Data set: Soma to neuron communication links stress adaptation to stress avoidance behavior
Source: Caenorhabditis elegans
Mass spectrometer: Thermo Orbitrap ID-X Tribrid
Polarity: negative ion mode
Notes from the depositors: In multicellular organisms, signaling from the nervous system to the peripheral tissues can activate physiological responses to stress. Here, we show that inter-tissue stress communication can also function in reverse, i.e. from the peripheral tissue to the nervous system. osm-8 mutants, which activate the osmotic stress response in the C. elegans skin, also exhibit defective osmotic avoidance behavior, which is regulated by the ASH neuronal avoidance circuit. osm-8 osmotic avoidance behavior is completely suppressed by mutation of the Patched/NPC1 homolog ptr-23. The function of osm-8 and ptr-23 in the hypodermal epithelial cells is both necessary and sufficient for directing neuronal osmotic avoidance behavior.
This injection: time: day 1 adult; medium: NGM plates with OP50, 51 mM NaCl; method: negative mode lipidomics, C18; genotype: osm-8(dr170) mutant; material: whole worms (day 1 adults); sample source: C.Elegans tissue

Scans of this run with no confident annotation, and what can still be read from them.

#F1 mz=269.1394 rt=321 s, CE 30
72.9932   10000 <C2HO3->
61.9720   9139
Assignment: Tentative composition C14H21O5-. A better scan would help confirm this. The spectrum may be mixed.

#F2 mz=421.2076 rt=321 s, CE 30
59.0139   10000 <C2H3O2->
57.0344   7876 <C3H5O->
165.2039   4666
83.4114   4468
Assignment: Tentative composition C19H33O10-. The spectrum may be mixed.

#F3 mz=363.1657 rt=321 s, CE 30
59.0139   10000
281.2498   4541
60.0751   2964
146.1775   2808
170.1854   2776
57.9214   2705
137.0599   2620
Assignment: Tentative composition C16H27O9-. A better scan would help confirm this. Much of the strong signal is not assigned to this ion. The spectrum may be mixed.

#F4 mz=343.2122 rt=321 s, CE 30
59.0139   10000 <C2H3O2->
113.0610   4153 <C6H9O2->
55.9333   3577
97.1057   2808
117.8648   2761
299.1469   2727
Assignment: Tentative composition C18H31O6-. The spectrum may be mixed.

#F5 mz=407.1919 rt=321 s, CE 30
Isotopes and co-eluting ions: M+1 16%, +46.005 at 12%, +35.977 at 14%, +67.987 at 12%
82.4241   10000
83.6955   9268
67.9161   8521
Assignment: Tentative composition C18H31O10-. A better scan would help confirm this. Much of the strong signal is not assigned to this ion.

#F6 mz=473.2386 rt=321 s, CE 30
59.0139   10000 <C2H3O2->
87.0089   3608 <C3H3O3->
61.9886   2736
50.9964   2243
Assignment: Tentative composition C23H37O10-. A better scan would help confirm this. The spectrum may be mixed.

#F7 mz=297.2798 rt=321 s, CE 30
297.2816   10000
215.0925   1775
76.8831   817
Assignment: Ion formula C19H37O2-; adduct and structure open. A better scan would help confirm this. The spectrum may be mixed.

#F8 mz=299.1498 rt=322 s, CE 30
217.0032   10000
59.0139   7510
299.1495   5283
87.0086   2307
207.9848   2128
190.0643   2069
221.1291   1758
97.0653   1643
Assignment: Ion formula C15H23O6-; adduct and structure open. Another ion of the same compound would help confirm this. The spectrum may be mixed.

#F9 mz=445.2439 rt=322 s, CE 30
59.0139   10000 <C2H3O2->
87.0085   2507 <C3H3O3->
102.6095   1976
51.4795   1954
133.3592   1932
Assignment: Tentative composition C22H37O9-. The spectrum may be mixed.

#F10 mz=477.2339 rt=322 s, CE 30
59.0137   10000 <C2H3O2->
97.0659   2321 <C6H9O->
214.4288   2216
55.7860   2107
52.6020   1754
Assignment: Tentative composition C22H37O11-. A better scan would help confirm this. The spectrum may be mixed.

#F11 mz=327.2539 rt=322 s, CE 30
327.2559   10000 <C19H35O4- precursor>
59.0140   4927 <C2H3O2->
87.0091   2732 <C3H3O3->
295.0347   2074
Assignment: Tentative composition C19H35O4-. The spectrum may be mixed.

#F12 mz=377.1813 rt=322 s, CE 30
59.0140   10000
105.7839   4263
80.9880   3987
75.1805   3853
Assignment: Tentative composition C17H29O9-. A better scan would help confirm this. Much of the strong signal is not assigned to this ion. The spectrum may be mixed.

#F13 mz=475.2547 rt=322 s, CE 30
59.0139   10000 <C2H3O2->
335.7277   3781
113.0609   3538 <C6H9O2->
99.0456   3201 <C5H7O2->
122.0496   3129
475.2608   3049
57.8976   3012
87.0093   2996 <C3H3O3->
Assignment: Tentative composition C23H39O10-. A better scan would help confirm this. The spectrum may be mixed.

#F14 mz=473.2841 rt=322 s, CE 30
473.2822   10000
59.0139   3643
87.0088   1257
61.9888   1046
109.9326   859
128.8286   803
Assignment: Tentative formulas, best first: C27H41N2O3S- 0.43. The spectrum may be mixed.

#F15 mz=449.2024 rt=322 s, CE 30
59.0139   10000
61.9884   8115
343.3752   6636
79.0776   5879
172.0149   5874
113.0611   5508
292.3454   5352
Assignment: Ion formula C20H33O11-; adduct and structure open. Another ion of the same compound would help confirm this. The spectrum may be mixed.

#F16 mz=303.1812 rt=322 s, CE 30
59.0137   10000 <C2H3O2->
97.0657   1892 <C6H9O->
113.0607   1797 <C6H9O2->
275.1523   1766
256.1931   1687
250.9122   1605
Assignment: Tentative composition C15H27O6-. The spectrum may be mixed.

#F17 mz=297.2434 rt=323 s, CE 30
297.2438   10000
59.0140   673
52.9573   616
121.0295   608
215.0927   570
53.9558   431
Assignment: Tentative composition C18H33O3-. The spectrum may be mixed.

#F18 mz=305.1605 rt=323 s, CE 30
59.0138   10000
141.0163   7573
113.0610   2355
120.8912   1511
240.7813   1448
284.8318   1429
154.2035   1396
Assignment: Tentative composition C14H25O7-. Another ion of the same compound would help confirm this. The spectrum may be mixed.

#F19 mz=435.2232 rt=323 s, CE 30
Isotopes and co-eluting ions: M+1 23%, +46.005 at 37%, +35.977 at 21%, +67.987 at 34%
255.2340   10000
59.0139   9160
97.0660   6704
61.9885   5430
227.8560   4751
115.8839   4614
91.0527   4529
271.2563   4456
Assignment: Tentative composition C20H35O10-. A better scan would help confirm this.

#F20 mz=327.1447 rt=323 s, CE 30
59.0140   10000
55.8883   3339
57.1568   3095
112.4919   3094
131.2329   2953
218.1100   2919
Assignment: Tentative composition C16H23O7-. A better scan would help confirm this. The spectrum may be mixed.

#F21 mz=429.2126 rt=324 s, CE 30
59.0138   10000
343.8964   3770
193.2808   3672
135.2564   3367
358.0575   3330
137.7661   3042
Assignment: Ion formula C21H33O9-; adduct and structure open. A better scan would help confirm this. Much of the strong signal is not assigned to this ion. The spectrum may be mixed.

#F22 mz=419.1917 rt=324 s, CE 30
59.0138   10000 <C2H3O2->
60.0173   768
97.0662   532 <C6H9O->
61.0181   436
57.0346   380
337.2370   301
Assignment: Ion formula C19H31O10-; adduct and structure open. A better scan would help confirm this. The spectrum may be mixed.

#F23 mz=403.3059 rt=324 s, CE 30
59.0137   10000 <C2H3O2->
87.0086   3096 <C3H3O3->
113.0609   2384 <C6H9O2->
388.8718   2178
193.0410   2006
Assignment: Tentative composition C22H43O6-. The spectrum may be mixed.

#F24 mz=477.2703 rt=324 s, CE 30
59.0139   10000 <C2H3O2->
97.0656   4922 <C6H9O->
61.9880   2964
419.5015   2837
295.2408   2739
445.2559   2639
Assignment: Tentative composition C23H41O10-. A better scan would help confirm this. The spectrum may be mixed.

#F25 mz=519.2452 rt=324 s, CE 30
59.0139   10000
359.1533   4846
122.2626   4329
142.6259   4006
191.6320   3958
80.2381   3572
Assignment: Tentative composition C24H39O12-. Another ion of the same compound would help confirm this. Much of the strong signal is not assigned to this ion. The spectrum may be mixed.

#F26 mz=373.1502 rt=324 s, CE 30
59.0138   10000 <C2H3O2->
87.0086   2228 <C3H3O3->
70.4963   1876
61.2400   1841
55.6733   1825
87.2425   1775
102.4527   1730
201.4074   1693
Assignment: Ion formula C17H25O9-; adduct and structure open. A better scan would help confirm this. The spectrum may be mixed.

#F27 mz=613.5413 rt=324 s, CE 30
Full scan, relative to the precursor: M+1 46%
255.2328   10000 <C16H31O2->
530.3258   2010
149.8252   1736
165.0669   1564
Assignment: Tentative composition C37H73O6-.

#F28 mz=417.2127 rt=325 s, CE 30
59.0138   10000 <C2H3O2->
Assignment: Ion formula C20H33O9-; adduct and structure open. A better scan would help confirm this. The spectrum may be mixed.

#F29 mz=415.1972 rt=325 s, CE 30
59.0139   10000 <C2H3O2->
87.0092   1815 <C3H3O3->
69.2032   1573
99.3127   1514
73.6586   1466
211.2974   1447
132.6249   1405
54.3144   1327
Assignment: Ion formula C20H31O9-; adduct and structure open. The spectrum may be mixed.

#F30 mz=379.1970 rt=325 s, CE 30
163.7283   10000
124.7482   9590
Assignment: Tentative composition C17H31O9-. A better scan would help confirm this. Much of the strong signal is not assigned to this ion. The spectrum may be mixed.

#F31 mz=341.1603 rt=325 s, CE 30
259.1190   10000 <C12H19O6- (loss of C5H6O)>
59.0138   9812 <C2H3O2->
137.8925   6109
62.9192   5770
93.0102   5711
Assignment: Tentative composition C17H25O7-. A better scan would help confirm this. The spectrum may be mixed.

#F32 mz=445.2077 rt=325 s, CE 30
59.0139   10000 <C2H3O2->
136.5900   2556
277.0486   2474
Assignment: Tentative composition C21H33O10-. Another ion of the same compound would help confirm this. The spectrum may be mixed.

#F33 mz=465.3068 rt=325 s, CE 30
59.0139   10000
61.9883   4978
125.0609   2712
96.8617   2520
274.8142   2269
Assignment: Unassigned. The spectrum may be mixed.

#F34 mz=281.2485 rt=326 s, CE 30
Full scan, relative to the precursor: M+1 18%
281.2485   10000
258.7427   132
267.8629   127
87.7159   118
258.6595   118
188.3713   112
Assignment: Tentative composition C18H33O2-. A better scan would help confirm this.
